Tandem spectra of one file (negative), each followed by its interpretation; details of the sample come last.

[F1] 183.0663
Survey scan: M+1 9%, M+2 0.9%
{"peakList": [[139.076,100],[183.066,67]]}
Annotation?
Ion C9H11O4-, likely [M-H]- of C9H12O4; structure open. A better scan would help confirm this. (p = 0.87). RT 14.0 min. Energy setting: 25.
Peak formulas, by exact mass: 183.066 = precursor; 139.076 = C8H11O2- loss of CO2

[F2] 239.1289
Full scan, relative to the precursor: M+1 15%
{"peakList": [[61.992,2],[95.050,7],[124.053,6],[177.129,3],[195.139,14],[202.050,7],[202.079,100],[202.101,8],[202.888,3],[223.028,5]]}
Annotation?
Tentative composition C13H19O4-. Much of the strong signal is not assigned to this ion. RT 15.0 min. Energy setting: 25.

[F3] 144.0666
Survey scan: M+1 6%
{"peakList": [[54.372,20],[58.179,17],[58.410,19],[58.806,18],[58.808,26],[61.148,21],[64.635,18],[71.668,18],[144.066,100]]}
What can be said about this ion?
The ion is C6H10NO3-. A better scan would help confirm this. RT 14.7 min. Energy setting: 25.

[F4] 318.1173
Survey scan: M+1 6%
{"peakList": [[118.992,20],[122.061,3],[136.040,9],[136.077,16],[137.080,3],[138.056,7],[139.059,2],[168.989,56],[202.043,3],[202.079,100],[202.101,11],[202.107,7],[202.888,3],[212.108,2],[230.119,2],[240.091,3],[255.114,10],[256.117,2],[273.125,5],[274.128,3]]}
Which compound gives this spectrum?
Unknown. RT 14.0 min. Energy setting: 25.

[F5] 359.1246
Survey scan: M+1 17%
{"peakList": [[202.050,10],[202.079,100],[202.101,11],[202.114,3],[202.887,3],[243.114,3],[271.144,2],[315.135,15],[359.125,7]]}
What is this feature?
Formula candidates: C18H19N2O6- (score 0.81, explains 50%). The first would be C18H20N2O6 as [M-H]-. RT 14.4 min. Energy setting: 25.

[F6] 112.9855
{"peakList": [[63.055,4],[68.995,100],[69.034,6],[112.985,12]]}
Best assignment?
[M-H]- of C2HF3O2; best candidate, uncertain: Trifluoroacetic acid, O=C(O)C(F)(F)F. Likely class: Carboxylic acids and derivatives. (p = 0.61). RT 14.5 min. Energy setting: 25.
Peak formulas, by exact mass: 112.985 = precursor; 68.995 = CF3- loss of CO2
Ranked candidates for C2HF3O2 [M-H]-: Trifluoroacetic acid, O=C(O)C(F)(F)F, p=0.61; 2,2-difluoro-2-hydroxyacetyl fluoride, O=C(F)C(O)(F)F, p=0.07; 3,3,4-trifluorodioxetane, FC1OOC1(F)F, p=0.04; other, p=0.28

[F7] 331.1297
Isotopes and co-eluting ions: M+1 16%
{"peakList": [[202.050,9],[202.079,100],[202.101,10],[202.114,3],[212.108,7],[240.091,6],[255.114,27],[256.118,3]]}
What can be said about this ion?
Formula candidates: C17H19N2O5- (score 0.85, explains 34%). The first would be C17H20N2O5 as [M-H]-. Assuming C17H19N2O5-: assigned ions: 212.108 C14H14NO-, 202.050 C11H8NO3-. RT 15.0 min. Energy setting: 25.

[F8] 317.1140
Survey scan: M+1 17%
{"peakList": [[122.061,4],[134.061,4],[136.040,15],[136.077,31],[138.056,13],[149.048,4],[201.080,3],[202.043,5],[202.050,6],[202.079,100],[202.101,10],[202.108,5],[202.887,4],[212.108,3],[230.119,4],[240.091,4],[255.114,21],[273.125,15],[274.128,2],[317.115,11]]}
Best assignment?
Formula candidates: C16H17N2O5- (score 0.56, explains 42%). The first would be C16H18N2O5 as [M-H]-. Assuming C16H17N2O5-: peaks explained: 230.119 C14H16NO2-, 202.050 C11H8NO3-, 138.056 C7H8NO2-, 136.077 C8H10NO-, 136.040 C7H6NO2-, 134.061 C8H8NO-. RT 14.0 min. Energy setting: 25.

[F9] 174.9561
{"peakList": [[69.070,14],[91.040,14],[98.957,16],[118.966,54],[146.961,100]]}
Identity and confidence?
Likely inorganic or metal-containing ion. A better scan would help confirm this. (p = 0.78). RT 14.6 min. Energy setting: 25.

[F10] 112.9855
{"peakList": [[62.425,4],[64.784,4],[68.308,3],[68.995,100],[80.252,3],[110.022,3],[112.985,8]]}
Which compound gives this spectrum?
[M-H]- of C2HF3O2; best candidate, uncertain: Trifluoroacetic acid, O=C(O)C(F)(F)F. Likely class: Carboxylic acids and derivatives. A better scan would help confirm this. (p = 0.55). RT 15.4 min. Energy setting: 25.
Peak formulas, by exact mass: 112.985 = precursor; 68.995 = CF3- loss of CO2
Ranked candidates for C2HF3O2 [M-H]-: Trifluoroacetic acid, O=C(O)C(F)(F)F, p=0.55; 2,2-difluoro-2-hydroxyacetyl fluoride, O=C(F)C(O)(F)F, p=0.06; difluoromethyl carbonofluoridate, O=C(F)OC(F)F, p=0.04; other, p=0.35

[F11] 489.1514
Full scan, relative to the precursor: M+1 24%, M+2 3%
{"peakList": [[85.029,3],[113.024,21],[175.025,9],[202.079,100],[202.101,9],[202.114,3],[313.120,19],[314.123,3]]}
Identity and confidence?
Mass differences fit C6H8O6 to 313.120. RT 14.3 min. Energy setting: 25.

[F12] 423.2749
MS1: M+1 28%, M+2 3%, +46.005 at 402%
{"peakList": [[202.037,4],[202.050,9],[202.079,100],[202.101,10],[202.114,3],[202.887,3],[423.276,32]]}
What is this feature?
Ion C24H39O6-, likely [M-H]- of C24H40O6; structure open. This ion alone may not settle the call. (p = 0.79). RT 15.4 min. Energy setting: 25.

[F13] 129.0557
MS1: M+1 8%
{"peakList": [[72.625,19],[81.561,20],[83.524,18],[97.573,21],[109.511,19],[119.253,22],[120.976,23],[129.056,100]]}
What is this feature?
The ion is C6H9O3-. A better scan would help confirm this. Much of the strong signal is not assigned to this ion. RT 14.3 min. Energy setting: 25.

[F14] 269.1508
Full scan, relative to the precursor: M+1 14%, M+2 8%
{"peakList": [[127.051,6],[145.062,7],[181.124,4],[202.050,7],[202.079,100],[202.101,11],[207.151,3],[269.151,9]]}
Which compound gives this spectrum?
Unknown. RT 14.9 min. Energy setting: 25.

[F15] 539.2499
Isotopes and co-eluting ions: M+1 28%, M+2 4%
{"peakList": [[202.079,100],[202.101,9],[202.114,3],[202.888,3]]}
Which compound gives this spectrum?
Formula candidates: C22H44N4O5PS2- (score 0.49, explains 89%). RT 15.1 min. Energy setting: 25.

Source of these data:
Species: Homo sapiens
Mass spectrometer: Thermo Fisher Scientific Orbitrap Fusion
This injection: clinical group: maternal vitamin D sufficient (25-D >45 ng/mL); material: infant stool; extract: methanol; sample source: Infant Stool MS Ionization; vitamin d status: High
Title: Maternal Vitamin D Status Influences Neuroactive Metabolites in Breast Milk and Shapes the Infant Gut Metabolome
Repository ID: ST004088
